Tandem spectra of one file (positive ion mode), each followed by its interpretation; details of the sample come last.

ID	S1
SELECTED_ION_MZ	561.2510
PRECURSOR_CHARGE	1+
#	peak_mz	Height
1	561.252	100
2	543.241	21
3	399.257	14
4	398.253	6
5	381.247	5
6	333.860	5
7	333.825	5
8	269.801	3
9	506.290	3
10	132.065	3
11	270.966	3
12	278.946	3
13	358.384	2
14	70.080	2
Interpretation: Precursor loses H2O to 543.241. Low-mass fragments fit 132.065 C5H10NO3+. Tentative formulas, best first: C21H41N2O15+ (63% of fragment height). Retention 211 s.

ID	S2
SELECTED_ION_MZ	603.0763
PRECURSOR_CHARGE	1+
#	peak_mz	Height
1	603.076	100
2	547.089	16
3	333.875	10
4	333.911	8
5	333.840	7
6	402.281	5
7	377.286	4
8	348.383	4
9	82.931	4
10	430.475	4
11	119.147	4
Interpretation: Best ion formula, uncertain: C30H19O14+. This scan alone may not settle the call. Retention 225 s.

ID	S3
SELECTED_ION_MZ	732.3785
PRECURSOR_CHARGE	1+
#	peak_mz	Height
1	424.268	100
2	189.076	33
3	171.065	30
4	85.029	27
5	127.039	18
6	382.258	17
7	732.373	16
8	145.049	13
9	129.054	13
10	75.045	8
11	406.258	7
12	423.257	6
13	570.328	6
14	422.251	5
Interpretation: Best ion formula, uncertain: C35H58NO15+. Estimated probability 0.78. Retention 236 s.
Fragment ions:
- 75.045 = C3H7O2+
- 85.029 = C4H5O2+
- 127.039 = C6H7O3+
- 129.054 = C6H9O3+
- 145.049 = C6H9O4+
- 171.065 = C8H11O4+
- 189.076 = C8H13O5+
- 382.258 = C21H36NO5+
- 406.258 = C23H36NO5+
- 423.257 = C20H39O9+
- 424.268 = C23H38NO6+
- 570.328 = C29H48NO10+
- 732.373 = C35H58NO15+ (precursor)

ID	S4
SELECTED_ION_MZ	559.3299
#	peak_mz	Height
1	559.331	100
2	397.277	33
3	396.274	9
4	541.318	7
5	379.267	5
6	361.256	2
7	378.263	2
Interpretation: Precursor loses H2O to 541.318, C6H10O5 to 397.277, C6H12O6 to 379.267. Retention 237 s.

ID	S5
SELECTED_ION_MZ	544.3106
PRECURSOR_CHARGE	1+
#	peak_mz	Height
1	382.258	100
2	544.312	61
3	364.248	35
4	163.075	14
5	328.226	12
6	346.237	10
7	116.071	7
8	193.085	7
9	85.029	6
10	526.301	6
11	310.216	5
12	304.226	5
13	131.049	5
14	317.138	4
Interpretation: Best ion formula, uncertain: C27H46NO10+. Estimated probability 0.51. Retention 239 s.
Fragment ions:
- 85.029 = C4H5O2+
- 116.071 = C5H10NO2+
- 131.049 = C9H7O+
- 163.075 = C10H11O2+
- 193.085 = C11H13O3+
- 304.226 = C19H30NO2+
- 346.237 = C21H32NO3+
- 364.248 = C21H34NO4+
- 382.258 = C21H36NO5+
- 526.301 = C27H44NO9+ (loss of H2O)
- 544.312 = C27H46NO10+ (precursor)

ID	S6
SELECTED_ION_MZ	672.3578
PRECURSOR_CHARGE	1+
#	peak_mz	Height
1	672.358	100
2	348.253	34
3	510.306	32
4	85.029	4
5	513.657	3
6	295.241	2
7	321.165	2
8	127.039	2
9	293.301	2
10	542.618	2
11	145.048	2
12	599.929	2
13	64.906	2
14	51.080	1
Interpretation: Precursor loses C6H10O5 to 510.306, C12H20O10 to 348.253. Low-mass fragments fit 85.029 C4H5O2+. Tentative formulas, best first: C33H54NO13+ (65% of fragment height). Retention 242 s.

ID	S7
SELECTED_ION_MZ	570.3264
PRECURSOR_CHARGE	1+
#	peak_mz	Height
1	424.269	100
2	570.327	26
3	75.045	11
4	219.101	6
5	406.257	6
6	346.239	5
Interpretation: Best ion formula, uncertain: C29H48NO10+. Estimated probability 0.53. Retention 243 s.
Fragment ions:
- 75.045 = C3H7O2+
- 219.101 = C13H15O3+
- 346.239 = C21H32NO3+
- 406.257 = C23H36NO5+
- 424.269 = C23H38NO6+
- 570.327 = C29H48NO10+ (precursor)

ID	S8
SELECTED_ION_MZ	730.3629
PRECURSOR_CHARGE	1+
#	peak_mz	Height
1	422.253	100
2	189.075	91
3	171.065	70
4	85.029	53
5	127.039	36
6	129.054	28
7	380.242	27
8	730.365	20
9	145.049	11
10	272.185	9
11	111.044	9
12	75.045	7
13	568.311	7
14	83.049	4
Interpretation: Best ion formula, uncertain: C35H56NO15+. This scan alone may not settle the call. Estimated probability 0.73. Retention 246 s.
Fragment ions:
- 75.045 = C3H7O2+
- 83.049 = C5H7O+
- 85.029 = C4H5O2+
- 111.044 = C6H7O2+
- 127.039 = C6H7O3+
- 129.054 = C6H9O3+
- 145.049 = C6H9O4+
- 171.065 = C8H11O4+
- 189.075 = C8H13O5+
- 272.185 = C14H26NO4+
- 380.242 = C21H34NO5+
- 422.253 = C23H36NO6+
- 568.311 = C29H46NO10+
- 730.365 = C35H56NO15+ (precursor)

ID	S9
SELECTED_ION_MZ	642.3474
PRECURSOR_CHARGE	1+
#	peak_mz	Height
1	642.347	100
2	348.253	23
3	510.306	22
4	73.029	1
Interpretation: Precursor loses C5H8O4 to 510.306. Low-mass fragments fit 73.029 C3H5O2+. Tentative formulas, best first: C32H52NO12+ (72% of fragment height). Retention 248 s.

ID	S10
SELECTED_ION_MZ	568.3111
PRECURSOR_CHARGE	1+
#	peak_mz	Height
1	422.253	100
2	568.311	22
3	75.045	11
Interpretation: Best ion formula, uncertain: C29H46NO10+. Estimated probability 0.85. Retention 253 s.
Fragment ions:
- 75.045 = C3H7O2+
- 422.253 = C23H36NO6+
- 568.311 = C29H46NO10+ (precursor)

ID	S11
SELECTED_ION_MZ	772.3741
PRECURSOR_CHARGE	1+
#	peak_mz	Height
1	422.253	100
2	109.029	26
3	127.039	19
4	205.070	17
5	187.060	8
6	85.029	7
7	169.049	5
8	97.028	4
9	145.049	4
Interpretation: Best ion formula, uncertain: C37H58NO16+. Estimated probability 0.65. Retention 253 s.
Fragment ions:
- 85.029 = C4H5O2+
- 97.028 = C5H5O2+
- 109.029 = C6H5O2+
- 127.039 = C6H7O3+
- 145.049 = C6H9O4+
- 169.049 = C8H9O4+
- 187.060 = C8H11O5+
- 205.070 = C8H13O6+
- 422.253 = C23H36NO6+

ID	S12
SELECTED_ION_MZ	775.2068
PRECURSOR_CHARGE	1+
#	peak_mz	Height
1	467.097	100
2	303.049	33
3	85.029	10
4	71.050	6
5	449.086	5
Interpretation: C36H39O19+; most likely C36H38O19 as [M+H]+. No structure assigned. Estimated probability 0.89. Retention 253 s.
Fragment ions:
- 71.050 = C4H7O+
- 85.029 = C4H5O2+
- 303.049 = C15H11O7+
- 449.086 = C24H17O9+
- 467.097 = C24H19O10+

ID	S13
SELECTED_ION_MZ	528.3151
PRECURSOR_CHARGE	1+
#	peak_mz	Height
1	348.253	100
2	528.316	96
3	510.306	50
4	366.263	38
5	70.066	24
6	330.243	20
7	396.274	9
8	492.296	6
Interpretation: Best ion formula, uncertain: C27H46NO9+. Estimated probability 0.68. Retention 255 s.
Fragment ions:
- 70.066 = C4H8N+
- 330.243 = C21H32NO2+
- 348.253 = C21H34NO3+
- 366.263 = C21H36NO4+
- 396.274 = C22H38NO5+
- 492.296 = C27H42NO7+ (loss of 2 H2O)
- 510.306 = C27H44NO8+ (loss of H2O)
- 528.316 = C27H46NO9+ (precursor)

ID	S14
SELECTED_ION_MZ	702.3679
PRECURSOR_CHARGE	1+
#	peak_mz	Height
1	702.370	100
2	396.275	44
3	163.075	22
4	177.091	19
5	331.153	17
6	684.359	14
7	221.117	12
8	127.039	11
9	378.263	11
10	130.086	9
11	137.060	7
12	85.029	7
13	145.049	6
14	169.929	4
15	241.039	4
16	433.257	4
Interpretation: Precursor loses H2O to 684.359, C12H20O10 to 378.263. Tentative formulas, best first: C34H56NO14+ (92% of fragment height). If C34H56NO14+: main product ions: 684.359 C34H54NO13+, 433.257 C25H37O6+, 396.275 C22H38NO5+, 378.263 C22H36NO4+, 331.153 C19H23O5+, 221.117 C13H17O3+, 177.091 C11H13O2+, 163.075 C10H11O2+, 145.049 C6H9O4+, 137.060 C8H9O2+, 130.086 C6H12NO2+, 127.039 C6H7O3+, 85.029 C4H5O2+. Retention 256 s.

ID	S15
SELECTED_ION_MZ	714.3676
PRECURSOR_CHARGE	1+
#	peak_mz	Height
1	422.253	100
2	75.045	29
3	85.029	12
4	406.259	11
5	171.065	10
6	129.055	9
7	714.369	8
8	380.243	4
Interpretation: Low-mass fragments fit 85.029 C4H5O2+, 75.045 C3H7O2+. Tentative formulas, best first: C35H56NO14+ (100% of fragment height). Retention 261 s.

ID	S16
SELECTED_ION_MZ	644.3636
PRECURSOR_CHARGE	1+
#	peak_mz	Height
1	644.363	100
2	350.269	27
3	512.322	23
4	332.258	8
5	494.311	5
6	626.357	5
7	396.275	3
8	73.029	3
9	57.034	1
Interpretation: Best ion formula, uncertain: C32H54NO12+. Another ion of the same compound would help confirm this. Estimated probability 0.59. Retention 262 s.
Fragment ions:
- 57.034 = C3H5O+
- 73.029 = C3H5O2+
- 332.258 = C21H34NO2+
- 350.269 = C21H36NO3+
- 396.275 = C22H38NO5+
- 494.311 = C27H44NO7+
- 512.322 = C27H46NO8+
- 626.357 = C32H52NO11+ (loss of H2O)
- 644.363 = C32H54NO12+ (precursor)

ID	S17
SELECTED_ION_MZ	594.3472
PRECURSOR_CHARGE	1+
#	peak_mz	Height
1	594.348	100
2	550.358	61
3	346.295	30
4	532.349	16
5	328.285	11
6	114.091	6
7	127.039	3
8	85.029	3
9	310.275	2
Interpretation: Precursor loses CO2 to 550.358. Low-mass fragments fit 114.091 C6H12NO+. Retention 262 s.

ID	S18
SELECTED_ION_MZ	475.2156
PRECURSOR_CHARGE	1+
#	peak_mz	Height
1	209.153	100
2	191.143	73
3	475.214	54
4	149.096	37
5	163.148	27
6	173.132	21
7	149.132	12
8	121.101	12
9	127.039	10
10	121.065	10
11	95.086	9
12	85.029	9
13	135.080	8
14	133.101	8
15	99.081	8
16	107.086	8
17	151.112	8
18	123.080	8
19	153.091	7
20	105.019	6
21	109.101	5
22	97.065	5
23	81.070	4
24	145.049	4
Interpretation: Low-mass fragments fit 173.132 C13H17+, 163.148 C12H19+, 149.132 C11H17+, 133.101 C10H13+, 127.039 C6H7O3+, 121.101 C9H13+, 121.065 C8H9O+, 109.101 C8H13+, 107.086 C8H11+, 105.019 C3H5O4+, 99.081 C6H11O+, 97.065 C6H9O+, 95.086 C7H11+, 85.029 C4H5O2+. Tentative formulas, best first: C22H35O11+ (100% of fragment height). Retention 263 s.

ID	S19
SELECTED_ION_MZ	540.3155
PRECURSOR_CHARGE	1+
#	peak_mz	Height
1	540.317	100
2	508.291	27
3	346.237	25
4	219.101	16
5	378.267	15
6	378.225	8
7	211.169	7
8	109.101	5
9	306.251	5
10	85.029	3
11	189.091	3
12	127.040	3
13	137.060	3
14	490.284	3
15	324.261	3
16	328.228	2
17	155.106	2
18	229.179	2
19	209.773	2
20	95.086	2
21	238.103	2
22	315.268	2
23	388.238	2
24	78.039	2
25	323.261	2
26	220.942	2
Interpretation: The ion is C26H47NNaO9+. Another ion of the same compound would help confirm this. Estimated probability 0.90. Retention 266 s.
Fragment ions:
- 85.029 = C4H5O2+
- 95.086 = C7H11+
- 109.101 = C8H13+
- 137.060 = C8H9O2+
- 155.106 = C9H15O2+
- 189.091 = C12H13O2+
- 211.169 = C13H23O2+
- 219.101 = C13H15O3+
- 229.179 = C13H25O3+
- 315.268 = C22H35O+
- 346.237 = C19H33NNaO3+
- 378.225 = C19H33NNaO5+
- 540.317 = C26H47NNaO9+ (precursor)

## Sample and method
Organism or sample type: Tilia americana
MS platform: Orbitrap Fusion
Setting: botanical garden, adult live plants
Material: leaf
Data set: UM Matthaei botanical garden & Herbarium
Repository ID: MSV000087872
